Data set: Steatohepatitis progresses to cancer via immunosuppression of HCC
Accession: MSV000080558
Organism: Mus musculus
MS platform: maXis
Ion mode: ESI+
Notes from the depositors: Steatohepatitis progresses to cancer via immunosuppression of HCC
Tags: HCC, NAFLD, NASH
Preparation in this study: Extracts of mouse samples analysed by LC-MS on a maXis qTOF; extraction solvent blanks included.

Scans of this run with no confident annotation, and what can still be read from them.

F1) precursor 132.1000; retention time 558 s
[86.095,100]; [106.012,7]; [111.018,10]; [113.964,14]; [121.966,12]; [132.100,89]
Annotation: Losses from the precursor: CH2O2 to 86.095. Low-mass fragments fit 86.095 C5H12N+. Commonly read as 86.095 (leucine or isoleucine immonium), though other structures fit.

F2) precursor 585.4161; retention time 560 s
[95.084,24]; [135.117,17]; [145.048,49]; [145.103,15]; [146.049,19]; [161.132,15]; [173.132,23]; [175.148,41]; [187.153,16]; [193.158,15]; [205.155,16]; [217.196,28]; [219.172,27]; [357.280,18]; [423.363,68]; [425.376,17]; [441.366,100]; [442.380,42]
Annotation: Ion formula probably C36H57O6+.
Annotated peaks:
425.376 C30H49O+
423.363 C30H47O+
357.280 C24H37O2+
219.172 C15H23O+
217.196 C16H25+
193.158 C13H21O+
175.148 C13H19+
173.132 C13H17+
161.132 C12H17+
145.048 C6H9O4+
135.117 C10H15+
95.084 C7H11+

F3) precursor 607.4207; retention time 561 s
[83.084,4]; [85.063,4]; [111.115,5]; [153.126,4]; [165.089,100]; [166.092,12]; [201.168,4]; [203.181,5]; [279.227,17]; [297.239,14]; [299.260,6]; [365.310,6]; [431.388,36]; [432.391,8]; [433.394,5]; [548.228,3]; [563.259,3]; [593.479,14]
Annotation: Likely formula C35H58O8 ([M+H]+, ion C35H59O8+). Likely class: Prenol lipids.
Annotated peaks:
431.388 C29H51O2+
299.260 C18H35O3+
203.181 C15H23+
165.089 C10H13O2+
111.115 C8H15+
85.063 C5H9O+
83.084 C6H11+

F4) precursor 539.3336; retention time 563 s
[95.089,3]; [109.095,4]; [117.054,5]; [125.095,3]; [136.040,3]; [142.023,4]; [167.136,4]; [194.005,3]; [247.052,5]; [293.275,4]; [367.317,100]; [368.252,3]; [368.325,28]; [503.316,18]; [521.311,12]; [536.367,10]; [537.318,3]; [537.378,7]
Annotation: Likely the lipid LPG 20:1 (C26H51O9P, [M+H]+).
Annotated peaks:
503.316 C26H48O7P+ (2 H2O lost)
367.317 C23H43O3+
117.054 C5H9O3+

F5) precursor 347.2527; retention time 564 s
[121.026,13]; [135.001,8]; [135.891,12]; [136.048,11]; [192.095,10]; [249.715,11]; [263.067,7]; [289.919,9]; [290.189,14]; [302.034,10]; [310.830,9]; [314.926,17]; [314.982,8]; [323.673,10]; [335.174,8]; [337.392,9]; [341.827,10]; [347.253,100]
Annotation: Ion formula probably C20H36NaO3+. Another ion of the same compound would help confirm this.

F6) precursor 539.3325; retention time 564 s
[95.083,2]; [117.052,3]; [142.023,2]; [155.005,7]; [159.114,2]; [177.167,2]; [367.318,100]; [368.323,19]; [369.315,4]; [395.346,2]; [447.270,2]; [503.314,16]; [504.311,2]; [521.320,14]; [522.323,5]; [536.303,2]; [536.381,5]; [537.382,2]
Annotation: Tentatively the lipid LPG 20:1 (C26H51O9P, [M+H]+).
Annotated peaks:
521.320 C26H50O8P+ (H2O lost)
503.314 C26H48O7P+ (2 H2O lost)
367.318 C23H43O3+

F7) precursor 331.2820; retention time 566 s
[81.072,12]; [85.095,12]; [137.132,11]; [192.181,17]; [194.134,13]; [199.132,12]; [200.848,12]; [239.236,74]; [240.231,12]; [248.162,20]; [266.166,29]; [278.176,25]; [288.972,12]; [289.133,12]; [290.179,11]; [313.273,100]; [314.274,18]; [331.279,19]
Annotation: Tentatively the lipid MG 16:0 (C19H38O4, [M+H]+). Some main peaks are unassigned, so the spectrum may be mixed.

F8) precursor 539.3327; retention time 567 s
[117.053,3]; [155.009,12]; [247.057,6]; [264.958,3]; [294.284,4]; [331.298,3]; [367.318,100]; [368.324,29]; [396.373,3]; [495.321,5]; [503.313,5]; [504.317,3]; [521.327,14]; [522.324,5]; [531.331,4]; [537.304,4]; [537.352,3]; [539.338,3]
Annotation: Tentatively the lipid LPG 20:1 (C26H51O9P, [M+H]+).
Annotated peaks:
539.338 precursor
521.327 C26H50O8P+ (H2O lost)
503.313 C26H48O7P+ (2 H2O lost)
367.318 C23H43O3+
155.009 C3H8O5P+

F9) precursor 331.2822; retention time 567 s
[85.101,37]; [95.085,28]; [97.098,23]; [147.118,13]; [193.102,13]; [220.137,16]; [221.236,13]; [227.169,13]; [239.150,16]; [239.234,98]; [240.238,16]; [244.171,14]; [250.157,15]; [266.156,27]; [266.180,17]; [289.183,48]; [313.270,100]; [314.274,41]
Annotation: Ion formula probably C19H39O4+. Some main peaks are unassigned, so the spectrum may be mixed.

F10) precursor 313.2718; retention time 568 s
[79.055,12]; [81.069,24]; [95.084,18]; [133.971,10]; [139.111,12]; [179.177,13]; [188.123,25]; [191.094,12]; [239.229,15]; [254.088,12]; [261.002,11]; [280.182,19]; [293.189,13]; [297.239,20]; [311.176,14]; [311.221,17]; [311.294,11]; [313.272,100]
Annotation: Ion formula probably C19H37O3+. This scan alone may not settle the call. Some main peaks are unassigned, so the spectrum may be mixed.

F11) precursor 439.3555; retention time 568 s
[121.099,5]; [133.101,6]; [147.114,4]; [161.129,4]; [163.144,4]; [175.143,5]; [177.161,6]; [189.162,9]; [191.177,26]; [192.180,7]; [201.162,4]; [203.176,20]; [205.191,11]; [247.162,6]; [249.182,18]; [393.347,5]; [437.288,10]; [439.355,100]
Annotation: Ion formula C30H47O2+; adduct and structure open. This scan alone may not settle the call.

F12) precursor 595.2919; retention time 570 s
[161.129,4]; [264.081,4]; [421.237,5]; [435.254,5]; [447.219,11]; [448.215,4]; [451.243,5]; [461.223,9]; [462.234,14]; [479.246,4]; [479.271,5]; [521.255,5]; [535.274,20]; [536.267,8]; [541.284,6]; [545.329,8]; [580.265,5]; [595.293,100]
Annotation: Ion formula probably C35H39N4O5+. This scan alone may not settle the call.
Annotated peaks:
595.293 precursor
541.284 C32H37N4O4+ (C3H2O lost)
535.274 C33H35N4O3+ (C2H4O2 lost)
521.255 C32H33N4O3+ (C3H6O2 lost)
479.271 C32H35N2O2+
479.246 C30H31N4O2+
462.234 C27H32N3O4+
461.223 C31H29N2O2+
451.243 C28H35O5+
161.129 C7H17N2O2+

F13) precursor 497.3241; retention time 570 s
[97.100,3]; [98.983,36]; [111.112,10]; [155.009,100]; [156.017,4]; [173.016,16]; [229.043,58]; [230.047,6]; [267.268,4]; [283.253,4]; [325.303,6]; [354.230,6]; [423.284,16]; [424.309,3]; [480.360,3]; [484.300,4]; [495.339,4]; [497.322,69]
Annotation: Likely the lipid LPG O-18:1 (C24H49O8P, [M+H]+).
Annotated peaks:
497.322 precursor
423.284 C21H44O6P+ (C3H6O2 lost)
155.009 C3H8O5P+
98.983 H4O4P+

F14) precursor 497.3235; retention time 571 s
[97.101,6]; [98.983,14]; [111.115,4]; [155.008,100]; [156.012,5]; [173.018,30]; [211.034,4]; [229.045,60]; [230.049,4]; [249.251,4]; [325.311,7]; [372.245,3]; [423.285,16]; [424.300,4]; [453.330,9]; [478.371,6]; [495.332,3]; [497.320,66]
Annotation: Ion formula C24H50O8P+; adduct and structure open.

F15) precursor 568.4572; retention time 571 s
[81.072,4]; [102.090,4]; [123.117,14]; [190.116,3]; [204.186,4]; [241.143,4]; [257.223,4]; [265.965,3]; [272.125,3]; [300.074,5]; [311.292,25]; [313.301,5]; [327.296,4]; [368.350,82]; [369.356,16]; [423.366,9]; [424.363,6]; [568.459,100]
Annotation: Likely formula C33H61NO6 ([M+H]+, ion C33H62NO6+).
Candidates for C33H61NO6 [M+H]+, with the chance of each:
CCCCCCCCCCCCCCCCCC(=O)OCCN1C(C)(C)CC(OC(=O)CCC(=O)O)CC1(C)C (in silico): 0.21
not listed: 0.79
Annotated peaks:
568.459 precursor
423.366 C30H47O+
368.350 C23H46NO2+
311.292 C20H39O2+
257.223 C19H29+
241.143 C13H21O4+
123.117 C9H15+
102.090 C5H12NO+

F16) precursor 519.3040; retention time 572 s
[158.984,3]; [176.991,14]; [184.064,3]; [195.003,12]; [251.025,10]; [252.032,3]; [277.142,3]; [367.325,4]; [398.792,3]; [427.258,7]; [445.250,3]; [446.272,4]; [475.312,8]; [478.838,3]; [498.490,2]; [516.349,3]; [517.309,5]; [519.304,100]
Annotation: Likely the lipid LPG O-18:1 (C24H49O8P, [M+Na]+). Another ion of the same compound would help confirm this.
Annotated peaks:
519.304 precursor
475.312 C23H49NaO6P+ (CO2 lost)
176.991 C3H7NaO5P+
158.984 C5H4O4P+

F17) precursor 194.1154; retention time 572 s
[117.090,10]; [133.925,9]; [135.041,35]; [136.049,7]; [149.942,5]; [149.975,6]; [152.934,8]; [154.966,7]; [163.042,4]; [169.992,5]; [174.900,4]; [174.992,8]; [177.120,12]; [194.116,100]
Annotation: Ion formula probably C11H16NO2+. This scan alone may not settle the call.

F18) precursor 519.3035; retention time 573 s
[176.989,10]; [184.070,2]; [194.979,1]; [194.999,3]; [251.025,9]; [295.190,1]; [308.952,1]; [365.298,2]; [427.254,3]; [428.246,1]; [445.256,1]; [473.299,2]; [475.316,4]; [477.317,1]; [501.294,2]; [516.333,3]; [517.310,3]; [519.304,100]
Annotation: Ion formula C24H49NaO8P+; adduct and structure open. Another ion of the same compound would help confirm this.

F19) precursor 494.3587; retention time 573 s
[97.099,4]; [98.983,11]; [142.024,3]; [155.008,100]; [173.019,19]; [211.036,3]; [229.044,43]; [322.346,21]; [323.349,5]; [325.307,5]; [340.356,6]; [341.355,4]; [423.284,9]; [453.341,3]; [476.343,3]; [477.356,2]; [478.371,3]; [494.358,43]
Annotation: Ion formula C25H53NO6P+; adduct and structure open. This scan alone may not settle the call. Some main peaks are unassigned, so the spectrum may be mixed.

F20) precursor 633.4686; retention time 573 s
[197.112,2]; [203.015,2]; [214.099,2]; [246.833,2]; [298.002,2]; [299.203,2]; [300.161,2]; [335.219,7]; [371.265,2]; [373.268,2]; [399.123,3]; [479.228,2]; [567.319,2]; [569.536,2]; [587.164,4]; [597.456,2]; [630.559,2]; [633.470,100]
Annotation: Ion formula probably C36H66NaO7+. This scan alone may not settle the call.

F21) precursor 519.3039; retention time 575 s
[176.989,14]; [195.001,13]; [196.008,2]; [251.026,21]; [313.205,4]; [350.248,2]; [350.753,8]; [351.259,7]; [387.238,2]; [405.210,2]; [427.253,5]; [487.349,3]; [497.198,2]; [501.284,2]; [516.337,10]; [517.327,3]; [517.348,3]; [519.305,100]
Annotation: Ion formula C24H49NaO8P+; adduct and structure open. Another ion of the same compound would help confirm this.

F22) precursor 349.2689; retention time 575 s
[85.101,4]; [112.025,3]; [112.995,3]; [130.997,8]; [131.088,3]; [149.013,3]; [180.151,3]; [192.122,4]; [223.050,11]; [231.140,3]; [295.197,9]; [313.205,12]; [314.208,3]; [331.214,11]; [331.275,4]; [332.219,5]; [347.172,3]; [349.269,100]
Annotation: Ion formula C20H38NaO3+; adduct and structure open. Another ion of the same compound would help confirm this.

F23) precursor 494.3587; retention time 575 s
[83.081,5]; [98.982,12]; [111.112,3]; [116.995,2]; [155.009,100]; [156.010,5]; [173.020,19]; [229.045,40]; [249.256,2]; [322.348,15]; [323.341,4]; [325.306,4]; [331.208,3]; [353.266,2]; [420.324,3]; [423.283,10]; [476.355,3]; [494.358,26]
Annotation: Tentatively the lipid LPE O-20:1 (C25H52NO6P, [M+H]+).
Annotated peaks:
494.358 precursor
423.283 C21H44O6P+ (C4H9N lost)
322.348 C22H44N+
173.020 C3H10O6P+
155.009 C3H8O5P+

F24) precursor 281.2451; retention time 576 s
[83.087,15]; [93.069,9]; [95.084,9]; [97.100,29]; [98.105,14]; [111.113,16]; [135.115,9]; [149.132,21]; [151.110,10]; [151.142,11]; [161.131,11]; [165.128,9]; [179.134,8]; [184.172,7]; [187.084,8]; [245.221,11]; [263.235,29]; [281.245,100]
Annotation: Ion formula probably C18H33O2+.

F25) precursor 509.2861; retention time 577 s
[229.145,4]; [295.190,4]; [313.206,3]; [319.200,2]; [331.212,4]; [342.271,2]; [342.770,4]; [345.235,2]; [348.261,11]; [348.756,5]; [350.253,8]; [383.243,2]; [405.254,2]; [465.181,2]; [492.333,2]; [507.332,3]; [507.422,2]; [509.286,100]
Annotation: Ion formula probably C29H42NaO6+. This scan alone may not settle the call.
